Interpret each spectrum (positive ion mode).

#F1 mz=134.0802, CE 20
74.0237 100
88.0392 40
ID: Likely formula C5H11NO3 ([M+H]+, ion C5H12NO3+). Estimated probability 0.90. The spectrum may be mixed. RT = 10.8 min.
Fragment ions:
m/z 74.0237 C2H4NO2+ (C3H8O lost)
m/z 88.0392 C3H6NO2+ (C2H6O lost)

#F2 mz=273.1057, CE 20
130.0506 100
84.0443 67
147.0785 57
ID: Ion formula probably C11H17N2O6+. Possibly formed in the source. Estimated probability 0.73. RT = 10.8 min.
Fragment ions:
m/z 84.0443 C4H6NO+
m/z 130.0506 C5H8NO3+
m/z 147.0785 C5H11N2O3+

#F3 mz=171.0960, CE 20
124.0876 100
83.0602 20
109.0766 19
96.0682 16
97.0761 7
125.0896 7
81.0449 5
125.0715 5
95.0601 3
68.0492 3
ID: [M+H]+ of C7H11N3O2, probably 1-Methyl-L-histidine, Cn1cnc(CC(N)C(=O)O)c1. The selected precursor is its M+1 isotope peak. Estimated probability 0.82. RT = 11.0 min

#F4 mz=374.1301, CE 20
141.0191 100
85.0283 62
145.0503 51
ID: Ion formula probably C12H24NO12+. Estimated probability 0.53. RT = 11.1 min.
Fragment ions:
m/z 85.0283 C4H5O2+
m/z 141.0191 C6H5O4+
m/z 145.0503 C6H9O4+
Structure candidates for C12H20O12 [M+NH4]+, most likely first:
0.23 O=C(O)C1OC(OC2(CO)OC(CO)C(O)C2O)C(O)C(O)C1O
0.04 GlcAbeta1-6Galbeta, O=C(O)C1OC(OCC2OC(O)C(O)C(O)C2O)C(O)C(O)C1O
0.04 Glca-gal, O=C(O)C1OC(OC2C(O)C(O)OC(CO)C2O)C(O)C(O)C1O
0.03 O=C(O)C1(OC2OC(CO)C(O)C(O)C2O)OC(CO)C(O)C1O
0.66 other

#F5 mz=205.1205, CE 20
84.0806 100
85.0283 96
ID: [M+H]+ of C8H16N2O4; best candidate, uncertain: CML - carboxymethyl lysine, NC(CCCCNCC(=O)O)C(=O)O. This scan alone may not settle the call. Estimated probability 0.61. RT = 11.5 min.
Fragment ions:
m/z 84.0806 C5H10N+
m/z 85.0283 C4H5O2+
Structure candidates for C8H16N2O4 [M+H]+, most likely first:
0.61 CML - carboxymethyl lysine, NC(CCCCNCC(=O)O)C(=O)O
0.04 N-(1-Carboxymethyl)-lysine, NCCCCC(NCC(=O)O)C(=O)O
0.35 other

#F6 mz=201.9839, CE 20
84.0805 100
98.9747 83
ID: Ion formula probably C3H8NO5S2+. This scan alone may not settle the call. Much of the strong signal is not assigned to this ion. RT = 11.6 min

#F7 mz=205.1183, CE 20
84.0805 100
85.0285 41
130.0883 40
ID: [M+H]+ of C8H16N2O4; best candidate, uncertain: CML - carboxymethyl lysine, NC(CCCCNCC(=O)O)C(=O)O. Estimated probability 0.66. RT = 11.6 min.
Fragment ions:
m/z 84.0805 C5H10N+
m/z 85.0285 C4H5O2+
m/z 130.0883 C6H12NO2+ (C2H5NO2 lost)
Structure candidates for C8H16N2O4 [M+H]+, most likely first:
0.66 CML - carboxymethyl lysine, NC(CCCCNCC(=O)O)C(=O)O
0.04 N-(1-Carboxymethyl)-lysine, NCCCCC(NCC(=O)O)C(=O)O
0.30 other

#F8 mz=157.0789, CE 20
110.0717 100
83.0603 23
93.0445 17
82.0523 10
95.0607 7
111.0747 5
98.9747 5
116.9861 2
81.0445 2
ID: [M+H]+ of C6H9N3O2, probably histidine, NC(Cc1c[nH]cn1)C(=O)O. The selected precursor is its M+1 isotope peak. Estimated probability 0.74. RT = 12.3 min

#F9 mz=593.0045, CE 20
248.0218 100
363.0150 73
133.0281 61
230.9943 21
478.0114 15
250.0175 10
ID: Candidate ion formulas, none certain: C16H18O22P+ (100% of fragment height). RT = 12.7 min

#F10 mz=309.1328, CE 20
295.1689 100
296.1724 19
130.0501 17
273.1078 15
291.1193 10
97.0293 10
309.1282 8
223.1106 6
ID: Composition C11H21N2O8+; not identified further. This scan alone may not settle the call. Much of the strong signal is not assigned to this ion. RT = 12.9 min

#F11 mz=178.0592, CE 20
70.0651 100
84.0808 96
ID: [M+Na]+ of C6H9N3O2, probably histidine, NC(Cc1c[nH]cn1)C(=O)O. Likely class: Carboxylic acids and derivatives. This ion alone may not settle the call. Estimated probability 0.85. RT = 13.6 min.
Fragment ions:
m/z 70.0651 C4H8N+

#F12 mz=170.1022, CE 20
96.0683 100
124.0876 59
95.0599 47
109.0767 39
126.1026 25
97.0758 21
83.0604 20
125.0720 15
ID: Unknown. RT = 13.6 min

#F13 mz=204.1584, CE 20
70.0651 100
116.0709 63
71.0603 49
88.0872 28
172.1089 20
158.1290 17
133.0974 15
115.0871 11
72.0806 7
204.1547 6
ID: By mass alone: 116.0709 C5H10NO2+, 72.0806 C4H10N+, 70.0651 C4H8N+. RT = 14.5 min

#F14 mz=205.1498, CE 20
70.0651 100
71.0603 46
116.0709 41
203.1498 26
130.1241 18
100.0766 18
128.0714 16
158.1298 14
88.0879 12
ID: By mass alone: 88.0879 C3H10N3+, 71.0603 C3H7N2+, 70.0651 C4H8N+. RT = 14.7 min

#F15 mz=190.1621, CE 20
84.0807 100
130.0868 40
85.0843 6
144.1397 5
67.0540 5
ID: Composition C9H21N2O2+; not identified further. The selected precursor is its M+1 isotope peak. Estimated probability 0.95. RT = 14.7 min

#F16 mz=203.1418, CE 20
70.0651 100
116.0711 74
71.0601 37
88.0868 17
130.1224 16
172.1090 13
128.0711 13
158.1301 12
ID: By mass alone: 116.0711 C5H10NO2+. RT = 14.7 min

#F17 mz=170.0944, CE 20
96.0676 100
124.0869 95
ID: Likely formula C7H11N3O2 ([M+H]+, ion C7H12N3O2+). Estimated probability 0.98. RT = 14.8 min.
Fragment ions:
m/z 124.0869 C6H10N3+ (CH2O2 lost)
Structure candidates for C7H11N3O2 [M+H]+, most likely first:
0.24 1-Methyl-L-histidine, Cn1cnc(CC(N)C(=O)O)c1
0.20 3-methylhistidine, Cn1cncc1CC(N)C(=O)O
0.56 other

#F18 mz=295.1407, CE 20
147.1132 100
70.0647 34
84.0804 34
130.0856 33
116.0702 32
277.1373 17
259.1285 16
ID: Candidate ion formulas, none certain: C13H19N4O4+ (80% of fragment height); C18H19N2O2+ (90% of fragment height). By mass alone: 116.0702 C5H10NO2+, 84.0804 C5H10N+, 70.0647 C4H8N+. RT = 16.4 min

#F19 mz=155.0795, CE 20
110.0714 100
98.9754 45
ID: Composition C5H12N2NaO2+; not identified further. This ion alone may not settle the call. RT = 16.4 min

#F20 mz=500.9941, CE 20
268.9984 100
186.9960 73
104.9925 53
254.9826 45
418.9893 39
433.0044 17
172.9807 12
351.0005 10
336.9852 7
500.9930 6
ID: Candidate ion formulas, none certain: C13H13N2O17S+ (97% of fragment height). RT = 17.4 min

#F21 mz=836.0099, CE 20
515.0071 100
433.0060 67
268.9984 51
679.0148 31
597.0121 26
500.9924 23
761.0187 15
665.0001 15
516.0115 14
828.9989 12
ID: Reads as multiply charged ion. This ion alone may not settle the call. Estimated probability 0.90. RT = 17.5 min

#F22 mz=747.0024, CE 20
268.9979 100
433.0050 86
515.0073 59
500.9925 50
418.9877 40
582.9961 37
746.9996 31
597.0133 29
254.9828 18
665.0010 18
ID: Candidate ion formulas, none certain: C26H20O24P+ (100% of fragment height). RT = 17.6 min

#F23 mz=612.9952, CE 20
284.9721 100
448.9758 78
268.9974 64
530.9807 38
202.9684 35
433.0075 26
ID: Reads as inorganic or metal-containing ion. Estimated probability 0.80. RT = 17.9 min

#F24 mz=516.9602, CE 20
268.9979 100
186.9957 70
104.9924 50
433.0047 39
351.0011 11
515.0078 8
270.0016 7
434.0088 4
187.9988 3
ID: Likely salt cluster ion: C9H16O14PNa6+. Estimated probability 0.80. The spectrum may be mixed. RT = 17.9 min

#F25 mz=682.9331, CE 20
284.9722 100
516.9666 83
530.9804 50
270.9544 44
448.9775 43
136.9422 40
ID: Reads as inorganic or metal-containing ion. Estimated probability 0.80. RT = 18.3 min

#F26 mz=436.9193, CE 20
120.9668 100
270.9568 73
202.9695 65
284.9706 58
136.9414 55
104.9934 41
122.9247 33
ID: Reads as inorganic or metal-containing ion. Estimated probability 0.80. RT = 18.3 min

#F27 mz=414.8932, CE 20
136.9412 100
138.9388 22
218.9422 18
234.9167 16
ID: Reads as inorganic or metal-containing ion. This scan alone may not settle the call. Estimated probability 0.77. RT = 18.4 min

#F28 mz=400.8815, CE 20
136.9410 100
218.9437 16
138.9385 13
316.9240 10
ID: Reads as inorganic or metal-containing ion. Estimated probability 0.80. RT = 18.5 min

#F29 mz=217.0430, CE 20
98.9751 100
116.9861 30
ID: Reads as inorganic or metal-containing ion. Estimated probability 0.80. RT = 23.0 min

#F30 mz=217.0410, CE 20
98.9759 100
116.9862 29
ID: Reads as inorganic or metal-containing ion. This scan alone may not settle the call. Estimated probability 0.78. RT = 24.5 min

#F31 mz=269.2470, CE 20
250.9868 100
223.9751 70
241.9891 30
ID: Reads as inorganic or metal-containing ion. Estimated probability 0.80. RT = 28.5 min

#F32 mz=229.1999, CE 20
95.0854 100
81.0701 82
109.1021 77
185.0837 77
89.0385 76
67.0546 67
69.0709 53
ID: Likely formula C13H22O2 ([M+NH4]+, ion C13H26NO2+). The selected precursor is its M+1 isotope peak. Estimated probability 0.73. RT = 30.2 min

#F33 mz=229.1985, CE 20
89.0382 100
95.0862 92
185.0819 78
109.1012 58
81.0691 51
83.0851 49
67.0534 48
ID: Composition C13H26NO2+; not identified further. The selected precursor is its M+1 isotope peak. Estimated probability 0.92. RT = 30.6 min

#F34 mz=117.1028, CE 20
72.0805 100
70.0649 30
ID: Likely formula C5H12N2O ([M+H]+, ion C5H13N2O+). Estimated probability 0.88. RT = 31.2 min.
Fragment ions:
m/z 70.0649 C4H8N+ (CH5NO lost)
m/z 72.0805 C4H10N+ (CH3NO lost)

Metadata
Source: Homo sapiens
Acquired on: Bruker Impact II QqTOF
Sample metadata: method: HILIC; SeQuant ZIC-pHILIC Column; Bruker Impact II QqTOF; material: serum; clinical group: decompensated NAFLD-related cirrhosis; chromatography: HILIC; SeQuant ZIC-pHILIC Column
Study: Cirrhosis-related metabolomics study
